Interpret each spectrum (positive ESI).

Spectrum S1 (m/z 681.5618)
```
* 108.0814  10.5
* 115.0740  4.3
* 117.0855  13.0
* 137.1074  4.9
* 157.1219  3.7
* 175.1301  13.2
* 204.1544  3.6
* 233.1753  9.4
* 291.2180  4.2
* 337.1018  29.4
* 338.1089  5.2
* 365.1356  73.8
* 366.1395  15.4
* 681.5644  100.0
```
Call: Low-mass fragments fit 137.1074 C8H13N2+, 108.0814 C7H10N+. No formula scored well. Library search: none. Retention 422 s.

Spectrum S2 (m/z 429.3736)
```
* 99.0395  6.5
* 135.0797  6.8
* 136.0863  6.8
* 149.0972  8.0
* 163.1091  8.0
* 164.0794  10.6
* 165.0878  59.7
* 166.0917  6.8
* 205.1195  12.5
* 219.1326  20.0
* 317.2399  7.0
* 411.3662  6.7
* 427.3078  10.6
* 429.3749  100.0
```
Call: The ion is C29H49O2+. Retention 423 s.

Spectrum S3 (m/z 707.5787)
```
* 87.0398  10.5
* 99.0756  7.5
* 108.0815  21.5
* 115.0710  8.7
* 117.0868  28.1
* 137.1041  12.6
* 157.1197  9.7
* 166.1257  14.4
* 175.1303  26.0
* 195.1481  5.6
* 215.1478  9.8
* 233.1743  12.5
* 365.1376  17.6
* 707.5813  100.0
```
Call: Low-mass fragments fit 108.0815 C7H10N+. No formula scored well. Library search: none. Retention 435 s.

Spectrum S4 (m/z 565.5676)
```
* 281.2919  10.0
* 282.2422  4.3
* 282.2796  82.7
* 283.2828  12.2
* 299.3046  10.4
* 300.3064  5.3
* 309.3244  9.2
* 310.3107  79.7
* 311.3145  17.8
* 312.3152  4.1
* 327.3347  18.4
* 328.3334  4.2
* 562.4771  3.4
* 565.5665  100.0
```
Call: Likely N-[2-(hexadecanoylamino)ethyl]octadecanamide, CCCCCCCCCCCCCCCCCC(=O)NCCNC(=O)CCCCCCCCCCCCCCC or a close isomer (C36H72N2O2, [M+H]+). Confidence 0.72. Retention 441 s.
Structure candidates for C36H72N2O2 [M+H]+, most likely first: N-[2-(hexadecanoylamino)ethyl]octadecanamide, CCCCCCCCCCCCCCCCCC(=O)NCCNC(=O)CCCCCCCCCCCCCCC 0.72 | not listed 0.28
Fragment ions: 565.5665: C36H73N2O2+ precursor | 327.3347: C20H43N2O+ | 310.3107: C20H40NO+ | 309.3244: C20H41N2+ | 299.3046: C18H39N2O+ | 282.2796: C18H36NO+ | 282.2422: C17H32NO2+ | 281.2919: C18H37N2+

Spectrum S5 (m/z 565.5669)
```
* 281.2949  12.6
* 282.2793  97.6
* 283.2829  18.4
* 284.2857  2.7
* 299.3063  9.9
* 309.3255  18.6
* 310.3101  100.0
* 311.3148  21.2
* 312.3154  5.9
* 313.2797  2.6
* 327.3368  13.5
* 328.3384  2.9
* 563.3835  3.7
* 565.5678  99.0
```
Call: Likely N-[2-(hexadecanoylamino)ethyl]octadecanamide, CCCCCCCCCCCCCCCCCC(=O)NCCNC(=O)CCCCCCCCCCCCCCC or a close isomer (C36H72N2O2, [M+H]+). Confidence 0.72. Retention 442 s.
Structure candidates for C36H72N2O2 [M+H]+, most likely first: N-[2-(hexadecanoylamino)ethyl]octadecanamide, CCCCCCCCCCCCCCCCCC(=O)NCCNC(=O)CCCCCCCCCCCCCCC 0.72 | not listed 0.28
Fragment ions: 565.5678: C36H73N2O2+ precursor | 327.3368: C20H43N2O+ | 310.3101: C20H40NO+ | 309.3255: C20H41N2+ | 299.3063: C18H39N2O+ | 282.2793: C18H36NO+ | 281.2949: C18H37N2+

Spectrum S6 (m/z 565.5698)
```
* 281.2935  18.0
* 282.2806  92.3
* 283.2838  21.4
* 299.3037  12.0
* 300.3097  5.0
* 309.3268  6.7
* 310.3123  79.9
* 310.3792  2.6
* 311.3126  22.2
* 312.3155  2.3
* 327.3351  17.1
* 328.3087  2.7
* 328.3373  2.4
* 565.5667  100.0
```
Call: Likely N-[2-(hexadecanoylamino)ethyl]octadecanamide, CCCCCCCCCCCCCCCCCC(=O)NCCNC(=O)CCCCCCCCCCCCCCC or a close isomer (C36H72N2O2, [M+H]+). Confidence 0.72. Retention 443 s.
Structure candidates for C36H72N2O2 [M+H]+, most likely first: N-[2-(hexadecanoylamino)ethyl]octadecanamide, CCCCCCCCCCCCCCCCCC(=O)NCCNC(=O)CCCCCCCCCCCCCCC 0.72 | not listed 0.28
Fragment ions: 565.5667: C36H73N2O2+ precursor | 327.3351: C20H43N2O+ | 310.3123: C20H40NO+ | 309.3268: C20H41N2+ | 299.3037: C18H39N2O+ | 282.2806: C18H36NO+ | 281.2935: C18H37N2+

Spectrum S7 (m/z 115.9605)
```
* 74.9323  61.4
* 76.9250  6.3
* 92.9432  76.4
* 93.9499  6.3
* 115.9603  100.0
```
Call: Reads as inorganic or metal-containing ion. Confidence 0.80. Retention 447 s.

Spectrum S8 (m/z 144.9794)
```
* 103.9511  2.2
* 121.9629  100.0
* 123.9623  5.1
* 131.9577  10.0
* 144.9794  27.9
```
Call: Reads as inorganic or metal-containing ion. A better scan would help confirm this. Confidence 0.63. Retention 447 s.

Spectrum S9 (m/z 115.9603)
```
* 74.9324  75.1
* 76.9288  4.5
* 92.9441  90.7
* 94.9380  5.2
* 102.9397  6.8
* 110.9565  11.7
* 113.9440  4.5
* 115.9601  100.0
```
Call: Reads as inorganic or metal-containing ion. Confidence 0.80. Retention 448 s.

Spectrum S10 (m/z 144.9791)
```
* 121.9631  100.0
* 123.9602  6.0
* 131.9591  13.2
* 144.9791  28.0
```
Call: Reads as inorganic or metal-containing ion. A better scan would help confirm this. Confidence 0.74. Retention 448 s.

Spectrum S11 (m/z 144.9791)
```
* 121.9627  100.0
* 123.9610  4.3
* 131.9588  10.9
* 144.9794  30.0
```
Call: Reads as inorganic or metal-containing ion. A better scan would help confirm this. Confidence 0.75. Retention 449 s.

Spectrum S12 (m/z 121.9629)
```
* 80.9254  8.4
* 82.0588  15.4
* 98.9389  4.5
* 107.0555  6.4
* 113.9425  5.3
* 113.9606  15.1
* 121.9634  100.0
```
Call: Reads as inorganic or metal-containing ion. A better scan would help confirm this. Confidence 0.74. Retention 449 s.

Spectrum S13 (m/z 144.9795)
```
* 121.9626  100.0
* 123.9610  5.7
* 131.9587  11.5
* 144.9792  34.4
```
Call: Reads as inorganic or metal-containing ion. A better scan would help confirm this. Confidence 0.70. Retention 450 s.

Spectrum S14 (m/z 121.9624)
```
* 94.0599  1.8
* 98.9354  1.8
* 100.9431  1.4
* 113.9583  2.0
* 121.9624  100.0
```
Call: Reads as inorganic or metal-containing ion. A better scan would help confirm this. Confidence 0.78. Retention 450 s.

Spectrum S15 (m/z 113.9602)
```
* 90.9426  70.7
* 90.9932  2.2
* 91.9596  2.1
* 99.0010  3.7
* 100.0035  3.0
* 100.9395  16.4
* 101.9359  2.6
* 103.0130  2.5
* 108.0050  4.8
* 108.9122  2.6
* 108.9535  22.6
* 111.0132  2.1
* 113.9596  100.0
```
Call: Reads as inorganic or metal-containing ion. Confidence 0.80. Retention 451 s.

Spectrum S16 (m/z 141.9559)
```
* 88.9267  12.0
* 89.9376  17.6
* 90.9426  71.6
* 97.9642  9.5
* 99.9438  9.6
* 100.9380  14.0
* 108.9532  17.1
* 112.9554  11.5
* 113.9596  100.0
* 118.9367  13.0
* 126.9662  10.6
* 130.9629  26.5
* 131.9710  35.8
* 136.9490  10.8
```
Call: Reads as inorganic or metal-containing ion. Confidence 0.80. Retention 453 s.

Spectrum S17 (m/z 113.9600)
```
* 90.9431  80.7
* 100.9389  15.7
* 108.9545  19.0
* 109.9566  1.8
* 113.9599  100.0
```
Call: Reads as inorganic or metal-containing ion. Confidence 0.80. Retention 453 s.

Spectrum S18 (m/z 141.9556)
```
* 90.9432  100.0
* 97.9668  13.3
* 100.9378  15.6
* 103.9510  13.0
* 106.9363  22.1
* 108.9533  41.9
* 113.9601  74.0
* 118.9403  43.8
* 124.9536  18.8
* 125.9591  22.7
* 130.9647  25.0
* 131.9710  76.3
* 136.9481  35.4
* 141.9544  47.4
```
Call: Reads as inorganic or metal-containing ion. Confidence 0.80. Retention 453 s.

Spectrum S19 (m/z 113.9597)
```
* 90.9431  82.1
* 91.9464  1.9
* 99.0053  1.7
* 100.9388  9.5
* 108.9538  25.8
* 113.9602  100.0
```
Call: Reads as inorganic or metal-containing ion. Confidence 0.80. Retention 454 s.

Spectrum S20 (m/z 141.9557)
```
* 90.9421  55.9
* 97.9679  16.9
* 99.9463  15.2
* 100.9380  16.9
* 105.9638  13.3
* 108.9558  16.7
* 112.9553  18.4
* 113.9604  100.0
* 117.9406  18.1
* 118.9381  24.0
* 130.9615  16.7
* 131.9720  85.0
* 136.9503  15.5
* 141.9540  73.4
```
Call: Reads as inorganic or metal-containing ion. Confidence 0.80. Retention 454 s.

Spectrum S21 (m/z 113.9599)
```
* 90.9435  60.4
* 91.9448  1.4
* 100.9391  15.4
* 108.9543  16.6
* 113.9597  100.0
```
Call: Reads as inorganic or metal-containing ion. Confidence 0.80. Retention 455 s.

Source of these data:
Source: Homo sapiens
MS platform: maXis
Run details: material: skin; clinical group: healthy
Title: DrugMetabolism
Repository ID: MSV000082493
